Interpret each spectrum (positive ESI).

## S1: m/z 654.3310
- 57.071|35
- 59.050|153 (C3H7O+)
- 60.082|77
- 71.074|43
- 73.029|35
- 86.097|404
- 87.045|30
- 89.060|140
- 98.985|34
- 101.060|25
- 103.076|32
- 104.107|27
- 125.000|230 (C2H6O4P+)
- 133.086|53
- 147.101|31
- 184.073|999
- 185.077|44
Best ion formula, uncertain: C33H54NO8P2+. This scan alone may not settle the call. Elutes at 8.6 min.

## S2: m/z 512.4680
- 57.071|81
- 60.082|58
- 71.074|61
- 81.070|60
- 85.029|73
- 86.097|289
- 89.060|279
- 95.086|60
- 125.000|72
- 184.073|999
Fragments with one fitting formula: 95.086 C7H11+, 89.060 C4H9O2+, 86.097 C5H12N+, 85.029 C4H5O2+, 81.070 C6H9+, 60.082 C3H10N+, 57.071 C4H9+. Possible markers: 89.060 (polyethylene glycol unit). Elutes at 8.6 min.

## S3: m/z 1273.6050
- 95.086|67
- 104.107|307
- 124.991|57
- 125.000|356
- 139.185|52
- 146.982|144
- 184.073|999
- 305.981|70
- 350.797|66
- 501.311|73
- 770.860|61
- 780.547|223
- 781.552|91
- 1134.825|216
Fragments with one fitting formula: 104.107 C5H14NO+, 95.086 C7H11+. Possible markers: 104.107 (choline). Elutes at 8.6 min.

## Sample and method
Source: Papio
MS platform: Q Exactive
Preparation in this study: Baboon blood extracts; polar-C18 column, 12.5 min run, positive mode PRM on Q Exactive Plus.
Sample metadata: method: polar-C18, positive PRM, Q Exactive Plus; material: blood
Data set: Massive UTEP BB Pos PRM 04192019
Repository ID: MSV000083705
